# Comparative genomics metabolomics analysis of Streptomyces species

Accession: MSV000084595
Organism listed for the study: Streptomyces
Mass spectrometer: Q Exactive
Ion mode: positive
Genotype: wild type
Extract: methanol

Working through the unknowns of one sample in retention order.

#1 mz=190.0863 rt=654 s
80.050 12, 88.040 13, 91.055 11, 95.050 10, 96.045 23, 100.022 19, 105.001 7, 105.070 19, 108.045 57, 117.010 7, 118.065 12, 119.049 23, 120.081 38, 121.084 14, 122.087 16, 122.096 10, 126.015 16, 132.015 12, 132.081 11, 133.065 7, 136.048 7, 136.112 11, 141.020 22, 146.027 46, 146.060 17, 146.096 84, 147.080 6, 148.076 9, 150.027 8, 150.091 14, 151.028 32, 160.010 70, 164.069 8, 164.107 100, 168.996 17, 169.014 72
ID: Ion formula probably C11H12NO2+. Some main peaks are unassigned, so the spectrum may be mixed.

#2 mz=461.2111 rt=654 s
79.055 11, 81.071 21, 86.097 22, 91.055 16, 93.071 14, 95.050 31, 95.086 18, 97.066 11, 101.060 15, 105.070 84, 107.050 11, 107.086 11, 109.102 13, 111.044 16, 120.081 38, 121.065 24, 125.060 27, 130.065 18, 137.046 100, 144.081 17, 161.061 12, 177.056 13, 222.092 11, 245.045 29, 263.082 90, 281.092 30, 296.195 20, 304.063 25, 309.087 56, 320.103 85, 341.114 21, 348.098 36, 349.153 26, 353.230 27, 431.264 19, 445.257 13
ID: Low-mass fragments fit 144.081 C10H10N+, 137.046 C5H5N4O+, 130.065 C9H8N+, 125.060 C7H9O2+, 121.065 C8H9O+, 120.081 C8H10N+, 111.044 C6H7O2+, 109.102 C8H13+, 107.086 C8H11+, 105.070 C8H9+, 101.060 C5H9O2+, 95.086 C7H11+, 95.050 C6H7O+, 91.055 C7H7+, 86.097 C5H12N+, 81.071 C6H9+. Possible markers: 130.065 (indole methylene), 120.081 (phenylalanine immonium), 91.055 (benzyl or tropylium). Formula: undetermined. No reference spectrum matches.

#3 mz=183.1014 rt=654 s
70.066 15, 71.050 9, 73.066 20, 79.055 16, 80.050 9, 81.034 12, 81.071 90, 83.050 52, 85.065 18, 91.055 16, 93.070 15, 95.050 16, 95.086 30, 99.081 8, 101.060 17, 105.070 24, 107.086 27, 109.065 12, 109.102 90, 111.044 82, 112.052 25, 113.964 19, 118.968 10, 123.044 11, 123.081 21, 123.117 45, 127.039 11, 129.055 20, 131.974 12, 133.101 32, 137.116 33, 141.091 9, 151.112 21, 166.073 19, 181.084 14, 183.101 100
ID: Losses from the precursor: C2H2O to 141.091, C4H8 to 127.039, C2H4O2 to 123.081, C2H2O3 to 109.102. Low-mass fragments fit 151.112 C10H15O+, 141.091 C8H13O2+, 133.101 C10H13+, 129.055 C6H9O3+, 127.039 C6H7O3+, 123.117 C9H15+, 123.081 C8H11O+, 123.044 C7H7O2+, 111.044 C6H7O2+, 109.102 C8H13+, 109.065 C7H9O+, 107.086 C8H11+, 105.070 C8H9+, 101.060 C5H9O2+, 99.081 C6H11O+, 95.086 C7H11+, 95.050 C6H7O+, 93.070 C7H9+, 91.055 C7H7+, 85.065 C5H9O+, 83.050 C5H7O+, 81.071 C6H9+, 81.034 C5H5O+, 79.055 C6H7+, 73.066 C4H9O+, 71.050 C4H7O+. Possible markers: 91.055 (benzyl or tropylium). Formula: undetermined. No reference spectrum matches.

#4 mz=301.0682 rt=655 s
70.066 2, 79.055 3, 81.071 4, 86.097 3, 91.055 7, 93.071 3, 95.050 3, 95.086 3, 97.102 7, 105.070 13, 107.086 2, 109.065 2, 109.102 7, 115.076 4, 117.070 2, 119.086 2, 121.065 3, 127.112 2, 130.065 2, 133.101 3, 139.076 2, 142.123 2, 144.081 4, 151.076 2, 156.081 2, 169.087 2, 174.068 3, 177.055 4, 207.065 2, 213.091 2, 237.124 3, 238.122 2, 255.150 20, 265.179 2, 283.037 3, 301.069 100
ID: Low-mass fragments fit 139.076 C8H11O2+, 133.101 C10H13+, 130.065 C9H8N+, 121.065 C8H9O+, 119.086 C9H11+, 117.070 C9H9+, 115.076 C6H11O2+, 109.065 C7H9O+, 107.086 C8H11+, 105.070 C8H9+, 97.102 C7H13+, 95.086 C7H11+, 95.050 C6H7O+, 93.071 C7H9+, 91.055 C7H7+, 86.097 C5H12N+, 81.071 C6H9+, 79.055 C6H7+, 70.066 C4H8N+. Possible markers: 91.055 (benzyl or tropylium). Formula: undetermined. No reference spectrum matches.

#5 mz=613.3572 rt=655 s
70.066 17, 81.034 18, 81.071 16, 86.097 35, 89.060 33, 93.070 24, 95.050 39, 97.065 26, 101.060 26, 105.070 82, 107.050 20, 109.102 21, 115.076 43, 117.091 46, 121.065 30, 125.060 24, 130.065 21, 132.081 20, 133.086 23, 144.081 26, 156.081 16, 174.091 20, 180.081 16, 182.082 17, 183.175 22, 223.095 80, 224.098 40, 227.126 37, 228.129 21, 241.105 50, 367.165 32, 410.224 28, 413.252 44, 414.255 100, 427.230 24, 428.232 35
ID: Low-mass fragments fit 156.081 C11H10N+, 144.081 C10H10N+, 132.081 C9H10N+, 130.065 C9H8N+, 125.060 C7H9O2+, 121.065 C8H9O+, 117.091 C6H13O2+, 115.076 C6H11O2+, 109.102 C8H13+, 107.050 C7H7O+, 105.070 C8H9+, 101.060 C5H9O2+, 97.065 C6H9O+, 95.050 C6H7O+, 93.070 C7H9+, 89.060 C4H9O2+, 86.097 C5H12N+, 81.034 C5H5O+. Possible markers: 130.065 (indole methylene), 89.060 (polyethylene glycol unit), 86.097 (leucine or isoleucine immonium). Formula: undetermined. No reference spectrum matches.

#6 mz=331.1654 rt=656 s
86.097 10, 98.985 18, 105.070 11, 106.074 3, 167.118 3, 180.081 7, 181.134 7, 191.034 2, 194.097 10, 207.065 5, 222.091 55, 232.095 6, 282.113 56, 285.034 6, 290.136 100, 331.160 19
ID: Low-mass fragments fit 105.070 C8H9+, 86.097 C5H12N+. Formula: undetermined. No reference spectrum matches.

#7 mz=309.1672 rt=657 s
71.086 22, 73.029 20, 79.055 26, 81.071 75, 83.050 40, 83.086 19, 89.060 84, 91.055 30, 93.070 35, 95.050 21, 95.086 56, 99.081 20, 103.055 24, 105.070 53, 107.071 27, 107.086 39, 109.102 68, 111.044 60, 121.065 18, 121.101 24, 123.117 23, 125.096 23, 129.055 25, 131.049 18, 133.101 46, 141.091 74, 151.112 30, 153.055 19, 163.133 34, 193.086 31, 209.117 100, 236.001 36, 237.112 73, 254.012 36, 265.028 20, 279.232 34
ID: Low-mass fragments fit 163.133 C8H19O3+, 151.112 C10H15O+, 141.091 C8H13O2+, 133.101 C10H13+, 129.055 C6H9O3+, 125.096 C8H13O+, 123.117 C9H15+, 121.101 C9H13+, 111.044 C6H7O2+, 109.102 C8H13+, 107.086 C8H11+, 107.071 C4H11O3+, 105.070 C8H9+, 103.055 C8H7+, 99.081 C6H11O+, 95.086 C7H11+, 95.050 C6H7O+, 93.070 C7H9+, 91.055 C7H7+, 89.060 C4H9O2+, 83.086 C6H11+, 83.050 C5H7O+, 81.071 C6H9+, 79.055 C6H7+, 73.029 C3H5O2+, 71.086 C5H11+. Possible markers: 91.055 (benzyl or tropylium), 89.060 (polyethylene glycol unit). Formula: undetermined. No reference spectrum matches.

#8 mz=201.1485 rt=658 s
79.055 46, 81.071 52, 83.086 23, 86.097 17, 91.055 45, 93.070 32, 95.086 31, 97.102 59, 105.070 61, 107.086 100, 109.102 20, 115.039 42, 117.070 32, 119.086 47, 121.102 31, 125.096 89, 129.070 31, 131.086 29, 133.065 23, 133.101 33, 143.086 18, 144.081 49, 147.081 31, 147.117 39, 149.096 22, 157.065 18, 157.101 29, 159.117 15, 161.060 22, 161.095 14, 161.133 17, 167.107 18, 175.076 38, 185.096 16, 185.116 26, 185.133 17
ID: Losses from the precursor: 3 H2O to 147.117. Low-mass fragments fit 125.096 C8H13O+, 115.039 C5H7O3+, 109.102 C8H13+, 97.102 C7H13+, 95.086 C7H11+, 83.086 C6H11+, 81.071 C6H9+. Formula: undetermined. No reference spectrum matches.

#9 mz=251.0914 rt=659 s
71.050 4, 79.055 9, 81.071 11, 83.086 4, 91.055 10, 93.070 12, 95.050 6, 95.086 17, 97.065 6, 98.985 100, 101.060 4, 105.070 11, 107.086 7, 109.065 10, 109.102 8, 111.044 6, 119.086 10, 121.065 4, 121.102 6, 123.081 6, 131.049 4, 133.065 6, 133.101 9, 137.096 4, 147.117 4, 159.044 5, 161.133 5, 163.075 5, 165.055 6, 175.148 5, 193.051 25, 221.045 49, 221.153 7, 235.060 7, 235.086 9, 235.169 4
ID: Ion formula probably C13H15O5+. Confidence 0.88.
Peak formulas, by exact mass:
- 79.055 C6H7+
- 81.071 C6H9+
- 83.086 C6H11+
- 91.055 C7H7+
- 93.070 C7H9+
- 95.050 C6H7O+
- 95.086 C7H11+
- 97.065 C6H9O+
- 105.070 C8H9+
- 107.086 C8H11+
- 109.065 C7H9O+
- 111.044 C6H7O2+
- 119.086 C9H11+
- 121.065 C8H9O+
- 121.102 C9H13+
- 123.081 C8H11O+
- 131.049 C9H7O+
- 133.065 C9H9O+
- 133.101 C10H13+
- 137.096 C9H13O+
- 159.044 C10H7O2+
- 163.075 C10H11O2+
- 165.055 C9H9O3+
- 193.051 C10H9O4+
- 221.045 C11H9O5+

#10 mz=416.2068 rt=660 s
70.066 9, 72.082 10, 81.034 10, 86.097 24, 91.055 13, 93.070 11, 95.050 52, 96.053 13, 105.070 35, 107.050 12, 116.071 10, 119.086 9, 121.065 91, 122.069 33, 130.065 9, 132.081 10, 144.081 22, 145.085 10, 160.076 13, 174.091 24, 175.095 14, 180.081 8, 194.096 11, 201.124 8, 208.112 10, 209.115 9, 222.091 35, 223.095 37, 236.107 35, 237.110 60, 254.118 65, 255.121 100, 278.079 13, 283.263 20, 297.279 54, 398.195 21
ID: Low-mass fragments fit 144.081 C10H10N+, 132.081 C9H10N+, 130.065 C9H8N+, 121.065 C8H9O+, 119.086 C9H11+, 116.071 C5H10NO2+, 107.050 C7H7O+, 105.070 C8H9+, 95.050 C6H7O+, 93.070 C7H9+, 91.055 C7H7+, 86.097 C5H12N+, 81.034 C5H5O+, 70.066 C4H8N+. Possible markers: 86.097 (leucine or isoleucine immonium). Formula: undetermined. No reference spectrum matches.

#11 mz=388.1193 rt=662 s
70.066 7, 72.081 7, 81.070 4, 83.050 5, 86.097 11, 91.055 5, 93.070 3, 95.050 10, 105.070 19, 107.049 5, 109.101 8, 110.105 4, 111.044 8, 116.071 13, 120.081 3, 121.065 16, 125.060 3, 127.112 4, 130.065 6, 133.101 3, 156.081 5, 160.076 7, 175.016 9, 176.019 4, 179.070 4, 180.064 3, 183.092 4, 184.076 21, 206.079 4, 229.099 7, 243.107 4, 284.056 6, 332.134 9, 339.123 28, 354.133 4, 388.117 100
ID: Losses from the precursor: H2S to 354.133. Low-mass fragments fit 160.076 C10H10NO+, 156.081 C11H10N+, 133.101 C10H13+, 130.065 C9H8N+, 127.112 C8H15O+, 125.060 C7H9O2+, 121.065 C8H9O+, 120.081 C8H10N+, 116.071 C5H10NO2+, 111.044 C6H7O2+, 109.101 C8H13+, 107.049 C7H7O+, 105.070 C8H9+, 95.050 C6H7O+, 93.070 C7H9+, 91.055 C7H7+, 86.097 C5H12N+, 83.050 C5H7O+, 81.070 C6H9+, 72.081 C4H10N+, 70.066 C4H8N+. Possible markers: 130.065 (indole methylene), 91.055 (benzyl or tropylium), 70.066 (proline immonium). Tentative formulas, best first: C20H19FNO6+ (86% of fragment height). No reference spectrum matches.

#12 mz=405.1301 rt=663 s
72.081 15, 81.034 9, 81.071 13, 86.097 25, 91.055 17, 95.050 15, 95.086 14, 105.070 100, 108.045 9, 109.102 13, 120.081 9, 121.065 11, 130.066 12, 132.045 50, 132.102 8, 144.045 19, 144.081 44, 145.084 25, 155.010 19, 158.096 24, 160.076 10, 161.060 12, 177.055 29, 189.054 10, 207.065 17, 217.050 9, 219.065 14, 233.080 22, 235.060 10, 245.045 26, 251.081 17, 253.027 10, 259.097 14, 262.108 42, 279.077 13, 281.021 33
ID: Low-mass fragments fit 158.096 C11H12N+, 144.081 C10H10N+, 132.102 C6H14NO2+, 130.066 C9H8N+, 121.065 C8H9O+, 120.081 C8H10N+, 109.102 C8H13+, 108.045 C6H6NO+, 105.070 C8H9+, 95.086 C7H11+, 95.050 C6H7O+, 91.055 C7H7+, 86.097 C5H12N+, 81.071 C6H9+, 81.034 C5H5O+, 72.081 C4H10N+. Possible markers: 91.055 (benzyl or tropylium), 86.097 (leucine or isoleucine immonium). Formula: undetermined. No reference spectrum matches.

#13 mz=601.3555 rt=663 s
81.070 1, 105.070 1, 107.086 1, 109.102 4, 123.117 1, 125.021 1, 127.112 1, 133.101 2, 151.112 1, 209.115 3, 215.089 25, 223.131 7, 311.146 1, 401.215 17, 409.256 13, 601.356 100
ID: Low-mass fragments fit 133.101 C10H13+, 109.102 C8H13+. Tentative formulas, best first: C29H54NaO11+ (100% of fragment height). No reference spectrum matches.

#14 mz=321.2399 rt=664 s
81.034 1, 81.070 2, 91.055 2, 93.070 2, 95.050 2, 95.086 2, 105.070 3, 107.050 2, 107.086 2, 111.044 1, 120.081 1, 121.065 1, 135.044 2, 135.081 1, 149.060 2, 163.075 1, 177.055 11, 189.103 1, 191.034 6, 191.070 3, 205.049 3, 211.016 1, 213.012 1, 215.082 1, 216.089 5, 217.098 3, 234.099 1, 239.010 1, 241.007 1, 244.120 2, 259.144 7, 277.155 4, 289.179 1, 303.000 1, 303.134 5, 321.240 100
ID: Low-mass fragments fit 121.065 C8H9O+, 120.081 C8H10N+, 111.044 C6H7O2+, 107.086 C8H11+, 107.050 C7H7O+, 105.070 C8H9+, 95.086 C7H11+, 95.050 C6H7O+, 93.070 C7H9+, 91.055 C7H7+, 81.070 C6H9+, 81.034 C5H5O+. Formula: undetermined. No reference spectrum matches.

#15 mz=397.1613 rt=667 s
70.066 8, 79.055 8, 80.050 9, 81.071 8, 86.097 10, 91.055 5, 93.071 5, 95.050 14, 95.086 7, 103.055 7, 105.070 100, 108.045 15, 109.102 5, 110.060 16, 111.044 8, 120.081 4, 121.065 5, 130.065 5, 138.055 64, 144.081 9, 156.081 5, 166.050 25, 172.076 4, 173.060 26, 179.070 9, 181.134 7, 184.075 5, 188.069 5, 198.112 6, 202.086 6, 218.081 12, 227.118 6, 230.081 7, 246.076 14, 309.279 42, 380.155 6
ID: Low-mass fragments fit 144.081 C10H10N+, 138.055 C7H8NO2+, 111.044 C6H7O2+, 110.060 C6H8NO+, 109.102 C8H13+, 108.045 C6H6NO+, 105.070 C8H9+, 103.055 C8H7+, 95.086 C7H11+, 95.050 C6H7O+, 93.071 C7H9+, 91.055 C7H7+, 86.097 C5H12N+, 81.071 C6H9+, 80.050 C5H6N+, 79.055 C6H7+, 70.066 C4H8N+. Formula: undetermined. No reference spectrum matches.

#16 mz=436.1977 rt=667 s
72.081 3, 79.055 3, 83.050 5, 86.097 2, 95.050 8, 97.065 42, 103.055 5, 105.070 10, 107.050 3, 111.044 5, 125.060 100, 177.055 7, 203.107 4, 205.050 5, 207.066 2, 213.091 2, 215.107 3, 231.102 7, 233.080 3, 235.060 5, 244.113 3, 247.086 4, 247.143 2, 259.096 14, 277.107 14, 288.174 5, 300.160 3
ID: Ion formula probably C22H30NO8+. A better scan would help confirm this. Confidence 0.68.
Peak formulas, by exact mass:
- 83.050 C5H7O+
- 95.050 C6H7O+
- 97.065 C6H9O+
- 103.055 C8H7+
- 105.070 C8H9+
- 111.044 C6H7O2+
- 125.060 C7H9O2+
- 177.055 C10H9O3+
- 203.107 C13H15O2+
- 205.050 C11H9O4+
- 231.102 C14H15O3+
- 235.060 C12H11O5+
- 259.096 C15H15O4+
- 277.107 C15H17O5+
